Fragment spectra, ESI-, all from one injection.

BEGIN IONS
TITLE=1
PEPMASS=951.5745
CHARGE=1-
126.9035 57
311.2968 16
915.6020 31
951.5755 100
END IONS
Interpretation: Best ion formula, uncertain: C56H84ClO10-. This ion alone may not settle the call. Observed at 11.0 min.

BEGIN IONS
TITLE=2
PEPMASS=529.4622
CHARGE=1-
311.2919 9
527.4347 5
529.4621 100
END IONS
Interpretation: Best ion formula, uncertain: C35H61O3-. Observed at 10.7 min.

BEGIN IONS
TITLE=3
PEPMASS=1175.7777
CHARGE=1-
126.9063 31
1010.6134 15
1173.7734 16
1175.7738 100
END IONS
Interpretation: Best ion formula, uncertain: C66H112O15P-. A better scan would help confirm this. Observed at 10.7 min.

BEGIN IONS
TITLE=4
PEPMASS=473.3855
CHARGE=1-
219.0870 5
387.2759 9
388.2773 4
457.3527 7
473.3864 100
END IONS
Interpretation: The ion is C27H53O6-. A better scan would help confirm this. Observed at 10.8 min.
Peaks:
- 219.0870: C9H15O6-
- 387.2759: C21H39O6- (loss of C6H14)
- 457.3527: C26H49O6- (loss of CH4)
- 473.3864: precursor

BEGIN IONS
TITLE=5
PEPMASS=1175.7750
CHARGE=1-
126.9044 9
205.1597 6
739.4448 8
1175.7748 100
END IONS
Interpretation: Best ion formula, uncertain: C73H107O12-. Observed at 10.7 min.
Peaks:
- 205.1597: C14H21O-
- 739.4448: C43H63O10-
- 1175.7748: precursor
Candidates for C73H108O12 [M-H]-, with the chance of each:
- Antioxidant 1010, CC(C)(C)c1cc(CCC(=O)OCC(COC(=O)CCc2cc(C(C)(C)C)c(O)c(C(C)(C)C)c2)(COC(=O)CCc2cc(C(C)(C)C)c(O)c(C(C)(C)C)c2)COC(=O)CCc2cc(C(C)(C)C)c(O)c(C(C)(C)C)c2)cc(C(C)(C)C)c1O: 30%
- not listed: 70%

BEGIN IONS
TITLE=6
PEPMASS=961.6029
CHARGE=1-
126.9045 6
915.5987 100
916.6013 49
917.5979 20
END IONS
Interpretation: Best ion formula, uncertain: C50H90O15P-. Observed at 11.0 min.
Peaks:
- 915.5987: C49H88O13P- (loss of CH2O2)

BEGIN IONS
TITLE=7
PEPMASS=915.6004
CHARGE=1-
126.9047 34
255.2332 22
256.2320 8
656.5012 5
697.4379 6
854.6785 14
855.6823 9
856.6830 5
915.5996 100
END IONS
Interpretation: Best ion formula, uncertain: C56H83O10-. A better scan would help confirm this. Observed at 11.0 min.

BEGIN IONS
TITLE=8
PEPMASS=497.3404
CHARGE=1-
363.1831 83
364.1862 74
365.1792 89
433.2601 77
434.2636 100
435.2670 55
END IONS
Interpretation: Best ion formula, uncertain: C29H50ClO4-. This ion alone may not settle the call. Much of the strong signal is not assigned to this ion. Observed at 11.4 min.

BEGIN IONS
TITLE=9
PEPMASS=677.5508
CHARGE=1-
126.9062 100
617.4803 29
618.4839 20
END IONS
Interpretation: Reads as inorganic or metal-containing ion. A better scan would help confirm this. Observed at 10.9 min.

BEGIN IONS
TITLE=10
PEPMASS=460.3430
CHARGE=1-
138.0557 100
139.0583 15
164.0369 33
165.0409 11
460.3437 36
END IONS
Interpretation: The ion is C28H46NO4-. A better scan would help confirm this. Observed at 11.3 min.
Peaks:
- 138.0557: C7H8NO2-
- 460.3437: precursor
Candidates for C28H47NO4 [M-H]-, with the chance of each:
- CC(=CCOC(=O)CCC1=C(C)C(O)=NC1=O)CCCC(C)CCCC(C)CCCC(C)C: 22%
- not listed: 78%

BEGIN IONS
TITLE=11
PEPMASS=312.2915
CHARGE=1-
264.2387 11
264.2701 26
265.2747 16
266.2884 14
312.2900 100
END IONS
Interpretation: The ion is C19H38NO2-. A better scan would help confirm this. Observed at 10.9 min.

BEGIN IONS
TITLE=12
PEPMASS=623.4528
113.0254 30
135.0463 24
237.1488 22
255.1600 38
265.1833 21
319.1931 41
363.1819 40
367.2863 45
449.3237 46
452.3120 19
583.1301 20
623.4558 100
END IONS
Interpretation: Best ion formula, uncertain: C36H63O8-. A better scan would help confirm this. Observed at 11.1 min.

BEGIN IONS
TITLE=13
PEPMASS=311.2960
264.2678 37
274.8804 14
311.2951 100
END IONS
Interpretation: The ion is C20H39O2-. A better scan would help confirm this. Observed at 11.1 min.

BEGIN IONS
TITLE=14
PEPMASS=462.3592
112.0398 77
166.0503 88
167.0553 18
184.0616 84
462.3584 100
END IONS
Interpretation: Best ion formula, uncertain: C28H48NO4-. Observed at 11.0 min.
Peaks:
- 112.0398: C5H6NO2-
- 166.0503: C8H8NO3-
- 184.0616: C8H10NO4-
- 462.3584: precursor

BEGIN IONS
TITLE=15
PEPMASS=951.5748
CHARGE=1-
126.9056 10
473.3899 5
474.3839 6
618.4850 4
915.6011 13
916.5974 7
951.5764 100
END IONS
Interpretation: Likely formula C56H84O10 ([M+Cl]-, ion C56H84ClO10-). This ion alone may not settle the call. Observed at 11.0 min.
Peaks:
- 618.4850: C38H66O6-•
- 915.6011: C56H83O10- (loss of HCl)
- 951.5764: precursor

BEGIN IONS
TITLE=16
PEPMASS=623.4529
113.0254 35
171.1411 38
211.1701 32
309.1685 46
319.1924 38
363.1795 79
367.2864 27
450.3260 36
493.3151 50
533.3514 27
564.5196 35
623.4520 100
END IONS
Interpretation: Best ion formula, uncertain: C36H63O8-. A better scan would help confirm this. Observed at 11.2 min.

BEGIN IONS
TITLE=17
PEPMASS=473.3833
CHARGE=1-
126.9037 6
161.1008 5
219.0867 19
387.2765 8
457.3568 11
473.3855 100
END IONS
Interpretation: Best ion formula, uncertain: C27H53O6-. A better scan would help confirm this. Observed at 10.7 min.
Peaks:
- 219.0867: C9H15O6-
- 387.2765: C21H39O6- (loss of C6H14)
- 473.3855: precursor

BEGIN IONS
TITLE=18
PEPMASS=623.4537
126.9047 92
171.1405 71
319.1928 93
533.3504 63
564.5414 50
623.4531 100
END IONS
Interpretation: Best ion formula, uncertain: C36H63O8-. Observed at 10.8 min.

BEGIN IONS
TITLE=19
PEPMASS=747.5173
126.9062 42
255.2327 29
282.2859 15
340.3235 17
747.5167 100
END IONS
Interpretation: The ion is C40H76O10P-. A better scan would help confirm this. Observed at 10.7 min.

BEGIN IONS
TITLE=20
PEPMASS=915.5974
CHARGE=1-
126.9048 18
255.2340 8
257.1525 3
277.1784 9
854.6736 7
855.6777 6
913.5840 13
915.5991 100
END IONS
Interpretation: Best ion formula, uncertain: C56H83O10-. A better scan would help confirm this. Observed at 11.1 min.

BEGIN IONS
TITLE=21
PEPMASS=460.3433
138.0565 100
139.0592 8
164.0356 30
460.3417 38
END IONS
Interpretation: Best ion formula, uncertain: C28H46NO4-. Observed at 11.3 min.
Peaks:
- 138.0565: C7H8NO2-
- 164.0356: C8H6NO3-
- 460.3417: precursor
Candidates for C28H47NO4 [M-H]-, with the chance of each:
- CC(=CCOC(=O)CCC1=C(C)C(O)=NC1=O)CCCC(C)CCCC(C)CCCC(C)C: 45%
- not listed: 55%

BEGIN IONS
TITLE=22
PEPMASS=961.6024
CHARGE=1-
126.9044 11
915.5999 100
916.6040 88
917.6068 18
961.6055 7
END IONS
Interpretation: Best ion formula, uncertain: C50H90O15P-. Observed at 11.0 min.
Peaks:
- 915.5999: C49H88O13P- (loss of CH2O2)
- 916.6040: C49H89O13P-•
- 961.6055: precursor

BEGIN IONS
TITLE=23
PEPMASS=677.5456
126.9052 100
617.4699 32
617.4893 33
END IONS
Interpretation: Reads as inorganic or metal-containing ion. A better scan would help confirm this. Observed at 11.0 min.

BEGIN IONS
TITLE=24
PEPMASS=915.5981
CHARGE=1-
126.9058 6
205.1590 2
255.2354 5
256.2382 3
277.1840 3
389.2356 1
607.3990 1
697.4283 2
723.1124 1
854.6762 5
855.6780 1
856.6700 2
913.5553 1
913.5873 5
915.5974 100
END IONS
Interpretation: Best ion formula, uncertain: C56H83O10-. A better scan would help confirm this. Observed at 11.0 min.

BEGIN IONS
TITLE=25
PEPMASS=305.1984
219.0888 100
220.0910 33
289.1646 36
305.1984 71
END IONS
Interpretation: Best ion formula, uncertain: C15H29O6-. A better scan would help confirm this. Observed at 10.8 min.

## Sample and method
Organism: Asparagopsis taxiformis
Instrument: Bruker timsTOF
This injection: time: Fall; extract: crude extract; material: gametophyte thalli; sampling year: 2022; sample source: sample
Data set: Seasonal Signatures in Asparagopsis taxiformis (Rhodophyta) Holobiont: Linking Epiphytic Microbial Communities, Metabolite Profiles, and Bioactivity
